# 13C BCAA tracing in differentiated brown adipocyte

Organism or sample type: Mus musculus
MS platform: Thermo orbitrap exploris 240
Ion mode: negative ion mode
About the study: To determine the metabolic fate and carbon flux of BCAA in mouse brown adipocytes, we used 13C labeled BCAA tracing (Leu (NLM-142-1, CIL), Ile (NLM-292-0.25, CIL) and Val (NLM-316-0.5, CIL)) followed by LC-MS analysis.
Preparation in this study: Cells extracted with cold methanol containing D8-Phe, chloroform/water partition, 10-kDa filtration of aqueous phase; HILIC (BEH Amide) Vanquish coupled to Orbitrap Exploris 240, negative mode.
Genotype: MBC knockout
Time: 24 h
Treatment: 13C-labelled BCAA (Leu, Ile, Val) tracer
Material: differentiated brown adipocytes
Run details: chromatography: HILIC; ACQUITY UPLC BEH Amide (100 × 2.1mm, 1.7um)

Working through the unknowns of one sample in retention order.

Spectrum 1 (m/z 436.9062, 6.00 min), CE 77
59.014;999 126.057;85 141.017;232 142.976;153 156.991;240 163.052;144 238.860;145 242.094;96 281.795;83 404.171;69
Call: Probably not a sample metabolite as such: salt cluster ion, C5H7O14PNa5-.

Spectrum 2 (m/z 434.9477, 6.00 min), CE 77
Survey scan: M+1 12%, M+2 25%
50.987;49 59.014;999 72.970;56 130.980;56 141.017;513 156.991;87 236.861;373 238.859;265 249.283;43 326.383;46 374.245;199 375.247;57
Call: Probably not a sample metabolite as such: salt cluster ion, C8H15O12PNaK2-.

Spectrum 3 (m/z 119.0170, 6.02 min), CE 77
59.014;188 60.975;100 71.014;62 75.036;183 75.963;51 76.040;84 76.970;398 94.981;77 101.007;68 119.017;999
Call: Reads as inorganic or metal-containing ion. This scan alone may not settle the call. The spectrum may be mixed.

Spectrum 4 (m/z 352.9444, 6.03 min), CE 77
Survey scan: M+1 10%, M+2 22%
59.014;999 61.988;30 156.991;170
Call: Probably not a sample metabolite as such: salt cluster ion, C6H12O10PK2-.

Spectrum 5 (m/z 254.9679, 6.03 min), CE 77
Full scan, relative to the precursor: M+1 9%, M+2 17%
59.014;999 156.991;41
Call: Probably not a sample metabolite as such: salt cluster ion, C6H9O6K2-.

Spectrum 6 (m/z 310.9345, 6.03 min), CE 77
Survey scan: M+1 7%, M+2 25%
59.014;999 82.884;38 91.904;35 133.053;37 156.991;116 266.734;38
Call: Probably not a sample metabolite as such: salt cluster ion, C4H10O9PK2-. This scan alone may not settle the call.

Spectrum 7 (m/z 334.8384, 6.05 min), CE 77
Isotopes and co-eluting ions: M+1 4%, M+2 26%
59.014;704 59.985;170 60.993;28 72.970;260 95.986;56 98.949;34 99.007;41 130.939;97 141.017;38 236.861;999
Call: Reads as inorganic or metal-containing ion.

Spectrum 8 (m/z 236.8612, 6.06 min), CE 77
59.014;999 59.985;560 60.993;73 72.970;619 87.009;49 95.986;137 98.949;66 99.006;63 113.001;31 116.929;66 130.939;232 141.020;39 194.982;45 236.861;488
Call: Reads as inorganic or metal-containing ion. The spectrum may be mixed.

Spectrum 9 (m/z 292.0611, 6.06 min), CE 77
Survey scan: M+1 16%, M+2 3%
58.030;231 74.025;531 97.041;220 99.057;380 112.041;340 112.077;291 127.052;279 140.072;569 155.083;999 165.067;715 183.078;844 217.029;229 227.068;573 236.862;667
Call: Mass differences fit C2H5NO2 to 217.029. Ion formula probably C9H14N3O6S-.

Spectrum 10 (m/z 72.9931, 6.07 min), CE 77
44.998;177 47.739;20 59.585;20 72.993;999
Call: Mass differences fit CO to 44.998. The ion is C2HO3-. This scan alone may not settle the call. The spectrum may be mixed.
Chance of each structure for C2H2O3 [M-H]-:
  glyoxylate, O=CC(=O)O (37%)
  other (63%)

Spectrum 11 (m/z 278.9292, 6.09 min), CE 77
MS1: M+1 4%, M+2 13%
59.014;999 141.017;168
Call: Probably not a sample metabolite as such: salt cluster ion, C4H6O8ClNaK-.

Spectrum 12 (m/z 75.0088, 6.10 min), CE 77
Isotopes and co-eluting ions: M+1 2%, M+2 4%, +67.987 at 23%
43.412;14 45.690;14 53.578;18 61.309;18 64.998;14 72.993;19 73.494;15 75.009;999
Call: The ion is C2H3O3-. This scan alone may not settle the call.

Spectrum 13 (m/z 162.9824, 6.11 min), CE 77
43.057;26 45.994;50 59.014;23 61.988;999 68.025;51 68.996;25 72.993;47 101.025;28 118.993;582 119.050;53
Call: Mass differences fit CO2 to 118.993. Ion formula probably C3F5O2-. Some main peaks are unassigned, so the spectrum may be mixed. The spectrum may be mixed.

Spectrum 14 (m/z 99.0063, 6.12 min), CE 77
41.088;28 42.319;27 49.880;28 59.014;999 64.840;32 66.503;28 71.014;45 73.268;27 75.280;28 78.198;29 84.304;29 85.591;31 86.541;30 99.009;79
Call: Ion C4H3O3-, likely [M-H]- of C4H4O3; structure open.

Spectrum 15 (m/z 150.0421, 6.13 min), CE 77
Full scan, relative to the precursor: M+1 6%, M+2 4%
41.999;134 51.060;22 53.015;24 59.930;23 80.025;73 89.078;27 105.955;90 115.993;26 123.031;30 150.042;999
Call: Mass differences fit HCN to 123.031. Ion C5H4N5O-, likely [M-H]- of C5H5N5O; structure open.
Chance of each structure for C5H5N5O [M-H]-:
  8-Oxo-adenine, Nc1ncnc2nc(O)[nH]c12 (31%)
  2,6-dihydro-1H-pyrimido[5,4-e][1,2,4]triazin-5-one, O=c1[nH]cnc2c1N=CNN2 (16%)
  2-aminopurin-2-ol, NC1(O)N=CC2=NC=NC2=N1 (3%)
  8-amino-3,7-dihydropurin-2-one, Nc1nc2[nH]c(=O)ncc2[nH]1 (3%)
  other (47%)

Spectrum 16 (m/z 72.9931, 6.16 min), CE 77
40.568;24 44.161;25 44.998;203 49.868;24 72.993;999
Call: Mass differences fit CO to 44.998. Ion C2HO3-, likely [M-H]- of C2H2O3; structure open. This scan alone may not settle the call. The spectrum may be mixed.
Chance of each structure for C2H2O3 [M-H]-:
  glyoxylate, O=CC(=O)O (45%)
  2,4-dioxabicyclo[1.1.0]butan-1-ol, OC12OC1O2 (7%)
  3-hydroxyoxiran-2-one, O=C1OC1O (3%)
  dioxet-3-ol, Oc1coo1 (3%)
  other (42%)

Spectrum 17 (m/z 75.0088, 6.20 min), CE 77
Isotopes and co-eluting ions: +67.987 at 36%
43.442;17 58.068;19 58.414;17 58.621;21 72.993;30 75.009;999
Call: The ion is C2H3O3-. This scan alone may not settle the call.

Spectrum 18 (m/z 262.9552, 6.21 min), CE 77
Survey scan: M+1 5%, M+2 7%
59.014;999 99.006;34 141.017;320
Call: Probably not a sample metabolite as such: salt cluster ion, C4H6O8ClNa2-.

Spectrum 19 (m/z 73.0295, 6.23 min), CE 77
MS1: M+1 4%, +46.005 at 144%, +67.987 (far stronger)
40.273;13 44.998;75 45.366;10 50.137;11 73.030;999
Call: Mass differences fit C2H4 to 44.998. The ion is C3H5O2-. This scan alone may not settle the call.
Chance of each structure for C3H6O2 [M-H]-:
  propionate, CCC(=O)O (26%)
  other (74%)

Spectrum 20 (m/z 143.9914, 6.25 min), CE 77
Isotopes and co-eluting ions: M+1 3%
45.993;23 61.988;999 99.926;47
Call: Probably not a sample metabolite as such: salt cluster ion, C2H3NO5Na-. This scan alone may not settle the call.

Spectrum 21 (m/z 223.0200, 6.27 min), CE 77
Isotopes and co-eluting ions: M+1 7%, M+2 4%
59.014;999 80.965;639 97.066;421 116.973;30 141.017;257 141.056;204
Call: Probably not a sample metabolite as such: salt cluster ion, C6H9O6Na2-. This scan alone may not settle the call.

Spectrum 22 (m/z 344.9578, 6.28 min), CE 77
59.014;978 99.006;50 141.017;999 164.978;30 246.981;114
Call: Fragments with one fitting formula: 59.014 C2H3O2-. The spectrum may be mixed.

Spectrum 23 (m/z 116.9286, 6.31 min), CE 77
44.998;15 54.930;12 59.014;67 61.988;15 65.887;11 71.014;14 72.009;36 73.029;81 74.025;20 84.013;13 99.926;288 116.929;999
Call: No annotation.

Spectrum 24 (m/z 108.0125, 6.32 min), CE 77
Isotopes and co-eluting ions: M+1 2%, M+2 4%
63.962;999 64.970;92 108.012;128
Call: Likely Hypotaurine, NCCS(=O)O (C2H7NO2S, [M-H]-).
Chance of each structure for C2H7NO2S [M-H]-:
  Hypotaurine, NCCS(=O)O (72%)
  [methyl(sulfino)amino]methane, CN(C)S(=O)O (13%)
  CCN[SH](=O)=O (3%)
  other (12%)

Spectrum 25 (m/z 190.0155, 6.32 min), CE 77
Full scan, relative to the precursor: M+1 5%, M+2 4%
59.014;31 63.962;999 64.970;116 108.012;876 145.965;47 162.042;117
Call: Ion formula probably C4H7F3NO2S-.
Chance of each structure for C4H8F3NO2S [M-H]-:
  2,2,2-trifluoro-N,N-dimethylethanesulfonamide, CN(C)S(=O)(=O)CC(F)(F)F (11%)
  CN(C)S(=O)(=O)C(F)C(F)F (in silico) (7%)
  other (82%)

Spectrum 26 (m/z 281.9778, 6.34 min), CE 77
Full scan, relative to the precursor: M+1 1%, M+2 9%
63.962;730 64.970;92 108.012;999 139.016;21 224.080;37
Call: Probably not a sample metabolite as such: calcium adduct ion, CaC5H8NO10-.

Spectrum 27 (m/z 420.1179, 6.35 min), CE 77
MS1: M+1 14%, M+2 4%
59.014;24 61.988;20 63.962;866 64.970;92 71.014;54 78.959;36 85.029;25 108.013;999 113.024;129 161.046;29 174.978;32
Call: Fragments with one fitting formula: 113.024 C5H5O3-, 71.014 C3H3O2-. Ranked ion formulas (unconfirmed): C13H26NO12S- (80% of fragment height).

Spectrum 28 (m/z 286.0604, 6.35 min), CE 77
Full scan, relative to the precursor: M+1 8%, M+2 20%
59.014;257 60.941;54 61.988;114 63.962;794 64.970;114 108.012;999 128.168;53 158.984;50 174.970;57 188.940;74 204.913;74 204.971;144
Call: Fragments with one fitting formula: 59.014 C2H3O2-. Ranked ion formulas (unconfirmed): C8H16NO8S- (67% of fragment height).

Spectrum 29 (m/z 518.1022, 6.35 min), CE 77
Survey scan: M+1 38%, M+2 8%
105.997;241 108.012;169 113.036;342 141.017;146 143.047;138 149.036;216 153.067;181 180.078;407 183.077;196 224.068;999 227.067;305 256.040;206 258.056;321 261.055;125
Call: Ion C18H24N5O9S2-, likely [M-H]- of C18H25N5O9S2; structure open.
Chance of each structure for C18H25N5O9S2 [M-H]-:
  N#CCCC(=O)NC(CSSCC(NC(=O)CCC=O)C(=O)NCC(=O)O)C(=O)NCC(=O)O (in silico) (13%)
  other (87%)
